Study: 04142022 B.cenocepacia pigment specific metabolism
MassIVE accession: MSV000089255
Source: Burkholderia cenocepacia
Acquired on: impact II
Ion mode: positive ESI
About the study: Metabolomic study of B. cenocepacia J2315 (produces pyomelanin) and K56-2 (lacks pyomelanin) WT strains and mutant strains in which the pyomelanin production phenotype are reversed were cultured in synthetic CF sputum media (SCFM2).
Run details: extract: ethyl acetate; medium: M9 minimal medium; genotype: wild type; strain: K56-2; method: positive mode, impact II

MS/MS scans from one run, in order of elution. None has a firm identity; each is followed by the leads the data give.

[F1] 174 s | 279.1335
strong (>30%): 147.0917 [C9H11N2+ (*n1cnc2cc(C)c(C)cc21)]
medium (5-30%): 279.1336 [C14H19N2O4+ (precursor)] 149.0233 [C8H5O3+] 148.0920
weak (<5%): 201.0461
Assignment: Likely alpha-ribazole, Cc1cc2ncn(C3OC(CO)C(O)C3O)c2cc1C (C14H18N2O4, [M+H]+). Class: Nucleoside and nucleotide analogues. Estimated probability 0.80.
Candidates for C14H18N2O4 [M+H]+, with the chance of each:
  alpha-ribazole, Cc1cc2ncn(C3OC(CO)C(O)C3O)c2cc1C 0.80
  not listed 0.20

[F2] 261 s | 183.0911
strong (>30%): 183.0916 [C12H11N2+ (precursor)]
medium (5-30%): 181.1331 115.0539 [C9H7+ (C3H4N2 lost)]
weak (<5%): 169.0574 168.0682 [C11H8N2+•] 164.1301 149.1075 142.0649 [C10H8N+ (C2H3N lost)] 116.0580
Assignment: Tentatively Harman, Cc1nccc2c1[nH]c1ccccc12 (C12H10N2, [M+H]+). Estimated probability 0.57.
Candidates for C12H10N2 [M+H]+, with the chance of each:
  Harman, Cc1nccc2c1[nH]c1ccccc12 0.57
  Marinoquinoline A, Cc1nc2ccccc2c2cc[nH]c12 0.05
  not listed 0.38

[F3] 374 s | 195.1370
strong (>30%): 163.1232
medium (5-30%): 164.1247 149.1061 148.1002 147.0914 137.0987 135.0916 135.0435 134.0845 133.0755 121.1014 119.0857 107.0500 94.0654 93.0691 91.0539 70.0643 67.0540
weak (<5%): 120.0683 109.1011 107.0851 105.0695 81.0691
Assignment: Tentative composition C12H19O2+. This spectrum alone may not be enough to confirm it. Much of the strong signal is not assigned to this ion.

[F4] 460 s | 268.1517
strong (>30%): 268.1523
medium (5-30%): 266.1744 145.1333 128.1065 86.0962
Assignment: Ion formula C12H23NNaO4+; adduct and structure open. This ion alone may not settle the call.

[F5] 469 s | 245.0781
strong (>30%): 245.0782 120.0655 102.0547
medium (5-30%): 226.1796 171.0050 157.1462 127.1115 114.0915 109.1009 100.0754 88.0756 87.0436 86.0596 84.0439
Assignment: Tentative composition C12H14NaO4+. Possibly formed in the source. Much of the strong signal is not assigned to this ion.

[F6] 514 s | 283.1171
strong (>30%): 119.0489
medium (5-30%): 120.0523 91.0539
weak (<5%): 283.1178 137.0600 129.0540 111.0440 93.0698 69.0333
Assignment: Tentative formulas, best first: C14H19O6+, score 0.79. If right, neutral C14H18O6, [M+H]+. Assuming C14H19O6+: fragment formulas: 119.0489 C8H7O+, 91.0539 C7H7+.

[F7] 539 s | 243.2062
strong (>30%): 226.2039 99.0915 [C5H11N2+]
medium (5-30%): 227.2066 225.1967 [C13H25N2O+ (H2O lost)] 207.1855 [C13H23N2+ (2 H2O lost)] 155.1308 127.0863 [C6H11N2O+] 117.1024 [C5H13N2O+] 112.0753 [C6H10NO+] 100.0980 100.0756 [C5H10NO+] 85.0758 [C4H9N2+] 84.0443 [C4H6NO+] 83.0726 82.0649 [C5H8N+] 72.0806 [C4H10N+]
weak (<5%): 228.2099 209.2008 144.1386 [C8H18NO+ (C5H9NO lost)] 127.1119 [C8H15O+] 126.0922 125.0961 101.1004 88.0756 86.0600 85.0459 84.0801 70.0650
Assignment: Tentative composition C13H27N2O2+. Estimated probability 0.75.

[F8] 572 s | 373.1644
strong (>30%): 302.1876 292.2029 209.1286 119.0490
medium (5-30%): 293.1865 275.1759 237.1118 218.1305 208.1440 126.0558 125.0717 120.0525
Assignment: Fragments with one fitting formula: 126.0558 C6H8NO2+, 125.0717 C6H9N2O+.
